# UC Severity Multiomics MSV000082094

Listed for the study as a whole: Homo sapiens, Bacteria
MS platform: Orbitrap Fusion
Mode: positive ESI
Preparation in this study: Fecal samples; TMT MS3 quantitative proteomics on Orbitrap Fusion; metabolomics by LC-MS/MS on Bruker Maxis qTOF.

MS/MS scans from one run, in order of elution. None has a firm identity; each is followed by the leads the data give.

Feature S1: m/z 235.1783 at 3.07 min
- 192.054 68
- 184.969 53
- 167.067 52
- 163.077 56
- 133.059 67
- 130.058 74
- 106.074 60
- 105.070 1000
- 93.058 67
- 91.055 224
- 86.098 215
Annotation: By mass alone: 105.070 C8H9+. Tentative formulas, best first: C14H23N2O+ (score 0.26, explains 44%). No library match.

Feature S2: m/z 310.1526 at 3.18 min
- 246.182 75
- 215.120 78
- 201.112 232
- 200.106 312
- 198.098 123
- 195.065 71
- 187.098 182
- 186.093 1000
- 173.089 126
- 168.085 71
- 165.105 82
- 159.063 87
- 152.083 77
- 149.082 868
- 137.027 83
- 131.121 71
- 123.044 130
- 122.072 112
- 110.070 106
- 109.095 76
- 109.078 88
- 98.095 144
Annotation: C18H20N3O2+; most likely C18H19N3O2 as [M+H]+. No structure assigned. This scan alone may not settle the call. (p = 0.92).
Ranked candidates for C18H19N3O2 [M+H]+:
- Cc1nccn1CC1CCc2c(c3cccc(O)c3n2C)C1=O 0.21
- Cc1nccn1CC1CCc2c(c3ccc(O)cc3n2C)C1=O 0.16
- Cc1nccn1CC1CCc2c(c3cc(O)ccc3n2C)C1=O 0.16
- none of these 0.47

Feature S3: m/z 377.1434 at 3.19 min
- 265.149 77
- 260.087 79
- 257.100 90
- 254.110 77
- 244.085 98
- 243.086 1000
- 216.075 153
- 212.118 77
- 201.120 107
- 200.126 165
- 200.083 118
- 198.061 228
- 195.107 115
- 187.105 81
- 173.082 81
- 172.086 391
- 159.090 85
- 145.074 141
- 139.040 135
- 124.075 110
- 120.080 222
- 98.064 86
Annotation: [M+H]+ of C17H20N4O6; best candidate, uncertain: Riboflavin, Cc1cc2nc3c(=O)[nH]c(=O)nc-3n(CC(O)C(O)C(O)CO)c2cc1C. Class: Pteridines and derivatives. (p = 0.66).
Ranked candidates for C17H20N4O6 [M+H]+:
- Riboflavin, Cc1cc2nc3c(=O)[nH]c(=O)nc-3n(CC(O)C(O)C(O)CO)c2cc1C 0.66
- Cc1cc2nc(-c3nnco3)c(=O)n(CC(O)C(O)C(O)CO)c2cc1C 0.09
- Cc1cc2nc3[nH]c(=O)n(CC(O)C(O)C(O)CO)c(=O)c3nc2cc1C 0.09
- none of these 0.16

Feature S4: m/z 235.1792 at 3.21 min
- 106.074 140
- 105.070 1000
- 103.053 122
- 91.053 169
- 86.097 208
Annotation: C14H23N2O+; most likely C14H22N2O as [M+H]+. No structure assigned. Class: Benzene and substituted derivatives. (p = 0.88).
Ranked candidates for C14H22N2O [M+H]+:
- N-(5-aminopentyl)-3-phenylpropanamide, NCCCCCNC(=O)CCc1ccccc1 (in silico) 0.19
- none of these 0.81

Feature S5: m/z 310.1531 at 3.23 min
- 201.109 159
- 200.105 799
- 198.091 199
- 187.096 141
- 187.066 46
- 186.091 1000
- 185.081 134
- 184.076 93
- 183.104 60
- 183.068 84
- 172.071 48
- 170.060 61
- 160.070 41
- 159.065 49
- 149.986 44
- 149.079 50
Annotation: Assigned ions: 200.105 C13H14NO+, 198.091 C13H12NO+, 186.091 C12H12NO+. C18H20N3O2+; most likely C18H19N3O2 as [M+H]+. No structure assigned. (p = 0.87).
Ranked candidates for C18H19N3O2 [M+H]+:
- Cc1nccn1CC1CCc2c(c3cccc(O)c3n2C)C1=O 0.27
- Cc1nccn1CC1CCc2c(c3ccc(O)cc3n2C)C1=O 0.13
- Cc1nccn1CC1CCc2c(c3cc(O)ccc3n2C)C1=O 0.10
- none of these 0.50

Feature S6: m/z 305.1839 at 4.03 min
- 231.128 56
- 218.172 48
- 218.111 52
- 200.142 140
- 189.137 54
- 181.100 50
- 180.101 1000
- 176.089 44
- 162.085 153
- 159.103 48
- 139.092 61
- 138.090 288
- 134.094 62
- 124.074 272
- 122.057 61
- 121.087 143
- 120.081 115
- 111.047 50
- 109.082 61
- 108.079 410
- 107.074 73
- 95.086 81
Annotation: Peaks explained: 180.101 C10H14NO2+, 108.079 C7H10N+. Ion formula probably C17H25N2O3+. (p = 0.66)

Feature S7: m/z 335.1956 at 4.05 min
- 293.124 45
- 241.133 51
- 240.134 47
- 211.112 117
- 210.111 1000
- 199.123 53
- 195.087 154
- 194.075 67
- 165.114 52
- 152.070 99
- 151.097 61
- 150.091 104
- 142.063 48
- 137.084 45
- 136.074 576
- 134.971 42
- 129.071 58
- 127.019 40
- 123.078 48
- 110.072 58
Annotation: Tentative formulas, best first: C18H27N2O4+ (score 0.22, explains 83%). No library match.

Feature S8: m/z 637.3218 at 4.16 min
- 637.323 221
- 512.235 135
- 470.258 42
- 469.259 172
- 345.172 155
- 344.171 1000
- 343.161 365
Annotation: Tentative formulas, best first: C31H49N4O8S+ (score 0.12, explains 95%). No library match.

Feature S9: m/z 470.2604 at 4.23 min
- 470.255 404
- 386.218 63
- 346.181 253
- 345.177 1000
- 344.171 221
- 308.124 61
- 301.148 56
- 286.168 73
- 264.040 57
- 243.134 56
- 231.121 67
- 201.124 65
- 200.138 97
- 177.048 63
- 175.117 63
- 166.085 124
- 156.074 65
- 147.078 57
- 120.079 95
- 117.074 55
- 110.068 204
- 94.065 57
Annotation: Ion formula probably C26H36N3O5+. This scan alone may not settle the call. (p = 0.70)

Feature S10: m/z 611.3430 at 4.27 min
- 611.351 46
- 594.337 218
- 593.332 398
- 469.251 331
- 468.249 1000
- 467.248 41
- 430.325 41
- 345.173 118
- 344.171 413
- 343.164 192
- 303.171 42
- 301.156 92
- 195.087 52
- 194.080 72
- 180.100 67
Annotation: Losses from the precursor: H2O to 593.332. Tentative formulas, best first: C38H47N2O5+ (score 0.19, explains 100%). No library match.

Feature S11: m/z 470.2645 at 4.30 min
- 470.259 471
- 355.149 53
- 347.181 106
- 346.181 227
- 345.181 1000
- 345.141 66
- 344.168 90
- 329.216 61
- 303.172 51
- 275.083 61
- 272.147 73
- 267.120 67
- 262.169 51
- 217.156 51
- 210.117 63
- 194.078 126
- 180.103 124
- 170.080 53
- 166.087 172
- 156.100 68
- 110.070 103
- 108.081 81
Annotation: Ion formula probably C26H36N3O5+. This scan alone may not settle the call. (p = 0.71)

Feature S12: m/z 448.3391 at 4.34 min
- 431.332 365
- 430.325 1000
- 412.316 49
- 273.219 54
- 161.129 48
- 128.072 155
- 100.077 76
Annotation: The ion is C27H46NO4+. This scan alone may not settle the call.

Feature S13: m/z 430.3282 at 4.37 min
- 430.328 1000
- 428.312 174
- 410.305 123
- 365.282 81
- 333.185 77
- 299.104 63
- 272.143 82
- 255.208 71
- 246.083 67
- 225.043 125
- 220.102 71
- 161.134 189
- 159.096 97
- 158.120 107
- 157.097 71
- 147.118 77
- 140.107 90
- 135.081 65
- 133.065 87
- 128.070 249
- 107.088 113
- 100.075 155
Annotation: Ion formula probably C27H44NO3+.

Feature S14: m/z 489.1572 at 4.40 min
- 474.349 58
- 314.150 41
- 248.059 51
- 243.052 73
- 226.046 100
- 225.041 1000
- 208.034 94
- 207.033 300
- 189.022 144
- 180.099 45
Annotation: Likely siloxane background ion. This scan alone may not settle the call. (p = 0.93)

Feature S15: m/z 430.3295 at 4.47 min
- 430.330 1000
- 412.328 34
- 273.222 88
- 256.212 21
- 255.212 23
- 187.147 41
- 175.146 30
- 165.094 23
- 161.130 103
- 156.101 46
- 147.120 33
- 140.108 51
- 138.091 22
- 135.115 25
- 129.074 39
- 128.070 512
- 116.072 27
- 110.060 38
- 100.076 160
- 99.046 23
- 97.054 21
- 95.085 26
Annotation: Fragments: 161.130 C12H17+, 128.070 C6H10NO2+, 100.076 C5H10NO+. Ion formula probably C27H44NO3+. (p = 0.79)
